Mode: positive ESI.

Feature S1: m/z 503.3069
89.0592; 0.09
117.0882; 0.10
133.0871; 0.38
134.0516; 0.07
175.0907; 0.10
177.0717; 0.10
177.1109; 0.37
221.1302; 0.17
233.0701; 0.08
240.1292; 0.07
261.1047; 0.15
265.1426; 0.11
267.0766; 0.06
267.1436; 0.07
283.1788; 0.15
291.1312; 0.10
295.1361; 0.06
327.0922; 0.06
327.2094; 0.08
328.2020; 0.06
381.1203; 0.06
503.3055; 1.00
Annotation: Best ion formula, uncertain: C22H47O12+. A better scan would help confirm this. Retention time: 2.8 min.

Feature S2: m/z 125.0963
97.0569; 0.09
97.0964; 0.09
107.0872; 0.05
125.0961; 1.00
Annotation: Losses from the precursor: H2O to 107.0872. Composition C8H13O+; not identified further. A better scan would help confirm this. Retention time: 2.7 min.

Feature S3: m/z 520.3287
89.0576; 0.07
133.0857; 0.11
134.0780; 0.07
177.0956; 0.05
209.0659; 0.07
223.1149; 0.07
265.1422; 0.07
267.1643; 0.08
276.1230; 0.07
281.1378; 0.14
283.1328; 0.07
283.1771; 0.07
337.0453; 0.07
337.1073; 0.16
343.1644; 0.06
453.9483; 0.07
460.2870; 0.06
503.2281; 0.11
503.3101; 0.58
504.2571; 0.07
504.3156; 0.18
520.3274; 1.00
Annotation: [M+NH4]+ of C22H46O12, probably undecaethylene glycol, OCCOCCOCCOCCOCCOCCOCCOCCOCCOCCOCCO. A better scan would help confirm this. Estimated probability 0.79. Retention time: 2.8 min.
Structure candidates for C22H46O12 [M+NH4]+, most likely first: undecaethylene glycol, OCCOCCOCCOCCOCCOCCOCCOCCOCCOCCOCCO 0.79; none of these 0.21

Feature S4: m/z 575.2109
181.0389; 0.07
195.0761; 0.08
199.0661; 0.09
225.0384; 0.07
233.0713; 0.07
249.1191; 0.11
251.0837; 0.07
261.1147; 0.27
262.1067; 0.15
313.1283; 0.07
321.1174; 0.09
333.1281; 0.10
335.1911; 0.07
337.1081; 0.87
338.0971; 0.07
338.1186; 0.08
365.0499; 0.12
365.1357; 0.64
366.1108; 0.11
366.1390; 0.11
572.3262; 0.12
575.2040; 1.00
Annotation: Best ion formula, uncertain: C27H36NaO12+. A better scan would help confirm this. Estimated probability 0.74. Retention time: 2.9 min.

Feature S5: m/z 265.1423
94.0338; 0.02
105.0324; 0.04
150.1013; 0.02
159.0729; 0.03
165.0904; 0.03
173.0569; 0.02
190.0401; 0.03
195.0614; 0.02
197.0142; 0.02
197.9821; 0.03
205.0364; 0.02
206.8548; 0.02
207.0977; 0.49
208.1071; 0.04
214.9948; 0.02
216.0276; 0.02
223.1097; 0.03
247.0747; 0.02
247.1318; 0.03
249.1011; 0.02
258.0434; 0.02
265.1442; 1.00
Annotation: Composition C15H21O4+; not identified further. A better scan would help confirm this. Retention time: 2.7 min.

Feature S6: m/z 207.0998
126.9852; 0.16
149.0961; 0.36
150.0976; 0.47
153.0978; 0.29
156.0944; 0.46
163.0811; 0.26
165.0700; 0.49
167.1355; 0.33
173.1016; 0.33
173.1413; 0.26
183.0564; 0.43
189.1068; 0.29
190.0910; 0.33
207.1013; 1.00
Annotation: Best ion formula, uncertain: C10H16NaO3+. A better scan would help confirm this. Much of the strong signal is not assigned to this ion. Retention time: 2.7 min.

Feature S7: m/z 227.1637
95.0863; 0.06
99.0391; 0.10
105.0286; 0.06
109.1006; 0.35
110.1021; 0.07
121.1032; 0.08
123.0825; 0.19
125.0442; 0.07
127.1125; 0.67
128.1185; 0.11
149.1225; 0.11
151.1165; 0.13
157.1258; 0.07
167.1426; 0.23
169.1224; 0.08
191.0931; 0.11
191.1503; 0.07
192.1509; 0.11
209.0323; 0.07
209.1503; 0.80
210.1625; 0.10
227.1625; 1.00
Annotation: Losses from the precursor: C2H4O2 to 167.1426. Best ion formula, uncertain: C13H23O3+. Retention time: 2.9 min.

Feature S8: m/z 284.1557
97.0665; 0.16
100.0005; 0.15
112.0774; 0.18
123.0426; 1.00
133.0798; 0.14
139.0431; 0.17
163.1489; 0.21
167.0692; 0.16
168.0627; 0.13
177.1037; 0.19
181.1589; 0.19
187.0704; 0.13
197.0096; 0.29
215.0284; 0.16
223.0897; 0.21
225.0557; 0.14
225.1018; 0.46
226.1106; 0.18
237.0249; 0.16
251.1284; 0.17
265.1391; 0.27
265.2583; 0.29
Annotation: Fragments with one fitting formula: 163.1489 C12H19+, 112.0774 C6H10NO+, 97.0665 C6H9O+. Formula: undetermined. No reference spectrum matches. Retention time: 2.9 min.

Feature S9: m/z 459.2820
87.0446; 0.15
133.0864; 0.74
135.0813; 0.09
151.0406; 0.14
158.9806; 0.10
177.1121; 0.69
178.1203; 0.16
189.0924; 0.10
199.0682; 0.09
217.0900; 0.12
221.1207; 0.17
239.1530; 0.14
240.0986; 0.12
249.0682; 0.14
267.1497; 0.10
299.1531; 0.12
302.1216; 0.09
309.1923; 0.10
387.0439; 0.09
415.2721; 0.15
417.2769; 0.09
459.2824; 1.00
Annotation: Composition C20H43O11+; not identified further. A better scan would help confirm this. Retention time: 2.7 min.

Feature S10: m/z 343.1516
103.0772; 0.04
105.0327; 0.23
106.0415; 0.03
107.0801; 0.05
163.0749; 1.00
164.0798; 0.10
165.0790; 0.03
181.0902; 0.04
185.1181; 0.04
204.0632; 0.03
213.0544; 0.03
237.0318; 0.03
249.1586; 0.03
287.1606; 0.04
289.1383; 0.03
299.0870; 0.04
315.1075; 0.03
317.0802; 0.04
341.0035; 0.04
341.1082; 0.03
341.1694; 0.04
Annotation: Tentatively Di(propylene glycol) dibenzoate, CC(COCC(C)OC(=O)c1ccccc1)OC(=O)c1ccccc1 (C20H22O5, [M+H]+). A better scan would help confirm this. Estimated probability 0.50. Retention time: 2.7 min.
Structure candidates for C20H22O5 [M+H]+, most likely first: Di(propylene glycol) dibenzoate, CC(COCC(C)OC(=O)c1ccccc1)OC(=O)c1ccccc1 0.50; 2-(2-benzoyloxypropoxy)propyl benzoate, CC(COC(=O)c1ccccc1)OCC(C)OC(=O)c1ccccc1 0.05; none of these 0.45

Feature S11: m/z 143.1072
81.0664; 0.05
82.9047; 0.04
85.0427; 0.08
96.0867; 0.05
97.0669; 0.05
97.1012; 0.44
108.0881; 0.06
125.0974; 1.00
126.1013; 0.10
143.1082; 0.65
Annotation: Losses from the precursor: H2O to 125.0974, CH2O2 to 97.1012. Best ion formula, uncertain: C8H15O2+. Estimated probability 0.66. Retention time: 2.7 min.

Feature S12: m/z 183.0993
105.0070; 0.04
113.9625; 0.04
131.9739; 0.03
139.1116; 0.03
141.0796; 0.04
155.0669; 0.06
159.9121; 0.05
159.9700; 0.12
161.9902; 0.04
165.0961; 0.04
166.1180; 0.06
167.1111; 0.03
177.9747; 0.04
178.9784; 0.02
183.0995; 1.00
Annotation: Best ion formula, uncertain: C10H15O3+. A better scan would help confirm this. Retention time: 2.7 min.

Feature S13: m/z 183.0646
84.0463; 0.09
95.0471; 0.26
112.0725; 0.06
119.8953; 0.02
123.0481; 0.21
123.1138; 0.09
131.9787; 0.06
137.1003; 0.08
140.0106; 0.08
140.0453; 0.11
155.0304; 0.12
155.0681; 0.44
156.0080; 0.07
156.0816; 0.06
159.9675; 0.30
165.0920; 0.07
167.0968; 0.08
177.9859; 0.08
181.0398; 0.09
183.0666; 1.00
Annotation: Ion C9H11O4+, likely [M+H]+ of C9H10O4; structure open. Retention time: 2.6 min.

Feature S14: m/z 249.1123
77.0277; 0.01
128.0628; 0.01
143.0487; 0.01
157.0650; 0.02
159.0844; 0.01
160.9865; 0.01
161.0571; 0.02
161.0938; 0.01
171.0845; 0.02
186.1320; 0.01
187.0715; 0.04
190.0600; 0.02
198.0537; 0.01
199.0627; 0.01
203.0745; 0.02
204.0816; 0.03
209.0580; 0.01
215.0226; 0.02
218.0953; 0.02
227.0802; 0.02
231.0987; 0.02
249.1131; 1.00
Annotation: Best ion formula, uncertain: C14H17O4+. A better scan would help confirm this. Retention time: 2.8 min.

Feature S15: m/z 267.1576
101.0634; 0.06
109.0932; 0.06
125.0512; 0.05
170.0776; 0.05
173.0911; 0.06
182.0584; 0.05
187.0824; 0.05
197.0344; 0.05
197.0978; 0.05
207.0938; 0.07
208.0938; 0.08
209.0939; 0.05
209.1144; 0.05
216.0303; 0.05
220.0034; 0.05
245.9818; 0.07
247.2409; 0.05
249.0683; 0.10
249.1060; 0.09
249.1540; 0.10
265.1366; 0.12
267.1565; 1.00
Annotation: Best ion formula, uncertain: C15H23O4+. A better scan would help confirm this. Retention time: 2.6 min.

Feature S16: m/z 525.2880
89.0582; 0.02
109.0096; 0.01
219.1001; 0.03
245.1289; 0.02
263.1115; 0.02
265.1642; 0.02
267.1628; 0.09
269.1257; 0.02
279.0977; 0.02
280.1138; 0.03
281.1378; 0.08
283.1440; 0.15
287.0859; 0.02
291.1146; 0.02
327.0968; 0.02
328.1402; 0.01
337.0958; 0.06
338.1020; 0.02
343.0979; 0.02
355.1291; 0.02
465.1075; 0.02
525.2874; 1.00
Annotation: [M+Na]+ of C22H46O12, probably undecaethylene glycol, OCCOCCOCCOCCOCCOCCOCCOCCOCCOCCOCCO. Class: Organooxygen compounds. This ion alone may not settle the call. Estimated probability 0.76. Retention time: 2.8 min.

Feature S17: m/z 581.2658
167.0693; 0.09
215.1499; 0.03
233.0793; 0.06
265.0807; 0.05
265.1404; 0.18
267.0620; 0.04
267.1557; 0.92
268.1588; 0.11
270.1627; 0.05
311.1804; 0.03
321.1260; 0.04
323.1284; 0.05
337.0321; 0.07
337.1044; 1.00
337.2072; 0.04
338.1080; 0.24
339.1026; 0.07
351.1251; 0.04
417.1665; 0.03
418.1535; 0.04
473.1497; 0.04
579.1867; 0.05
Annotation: Ion C31H42NaO9+, likely [M+Na]+ of C31H42O9; structure open. A better scan would help confirm this. Estimated probability 0.71. Retention time: 2.8 min.

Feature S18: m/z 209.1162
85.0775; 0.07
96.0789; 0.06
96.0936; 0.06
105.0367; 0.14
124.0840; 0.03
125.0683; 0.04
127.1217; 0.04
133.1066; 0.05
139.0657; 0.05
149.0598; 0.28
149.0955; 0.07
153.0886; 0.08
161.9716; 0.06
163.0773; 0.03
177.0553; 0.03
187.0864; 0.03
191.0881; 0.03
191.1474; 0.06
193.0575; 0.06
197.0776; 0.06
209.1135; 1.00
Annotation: Losses from the precursor: C2H4O2 to 149.0955. Fragments with one fitting formula: 127.1217 C7H15N2+, 85.0775 C4H9N2+. Formula: undetermined. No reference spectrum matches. Retention time: 2.7 min.

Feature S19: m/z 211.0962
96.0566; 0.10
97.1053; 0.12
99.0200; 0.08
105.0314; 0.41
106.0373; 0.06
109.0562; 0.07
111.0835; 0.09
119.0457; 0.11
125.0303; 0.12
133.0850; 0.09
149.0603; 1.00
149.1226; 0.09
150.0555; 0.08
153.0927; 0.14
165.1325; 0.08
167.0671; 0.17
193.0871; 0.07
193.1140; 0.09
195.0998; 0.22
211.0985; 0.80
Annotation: Best ion formula, uncertain: C11H15O4+. Retention time: 2.6 min.

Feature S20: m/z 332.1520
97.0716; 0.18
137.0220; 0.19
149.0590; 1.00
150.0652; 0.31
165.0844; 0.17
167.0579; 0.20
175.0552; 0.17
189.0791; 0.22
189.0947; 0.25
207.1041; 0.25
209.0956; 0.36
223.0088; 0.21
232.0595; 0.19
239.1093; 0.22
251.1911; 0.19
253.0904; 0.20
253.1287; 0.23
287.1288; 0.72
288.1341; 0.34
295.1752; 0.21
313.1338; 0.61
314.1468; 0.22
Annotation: Best ion formula, uncertain: C18H22NO5+. A better scan would help confirm this. Estimated probability 0.67. Retention time: 2.9 min.

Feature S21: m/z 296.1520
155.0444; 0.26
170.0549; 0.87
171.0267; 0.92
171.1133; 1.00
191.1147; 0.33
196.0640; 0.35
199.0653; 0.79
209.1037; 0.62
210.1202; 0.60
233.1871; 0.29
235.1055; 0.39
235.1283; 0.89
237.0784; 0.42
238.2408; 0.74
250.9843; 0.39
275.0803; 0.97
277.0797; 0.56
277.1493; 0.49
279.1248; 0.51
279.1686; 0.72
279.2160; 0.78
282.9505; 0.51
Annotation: Losses from the precursor: NH3 to 279.1248, C3H9N to 237.0784. Formula: undetermined. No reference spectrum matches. Retention time: 2.9 min.

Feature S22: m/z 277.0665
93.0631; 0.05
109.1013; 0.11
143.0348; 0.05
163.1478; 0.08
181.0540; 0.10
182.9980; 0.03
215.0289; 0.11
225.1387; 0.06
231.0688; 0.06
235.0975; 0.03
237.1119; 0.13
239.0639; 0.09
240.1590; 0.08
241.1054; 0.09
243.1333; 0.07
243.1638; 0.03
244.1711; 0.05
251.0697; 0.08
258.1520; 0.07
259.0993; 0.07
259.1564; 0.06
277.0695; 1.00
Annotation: Composition C12H14NaO6+; not identified further. This ion alone may not settle the call. Retention time: 2.8 min.

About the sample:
Sample origin: Homo sapiens
Mass spectrometer: maXis
Extract: 80% methanol
Material: skin swab
Treatment: decomposition of donor body outdoors
Method: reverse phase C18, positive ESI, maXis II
Clinical group: deceased
Study: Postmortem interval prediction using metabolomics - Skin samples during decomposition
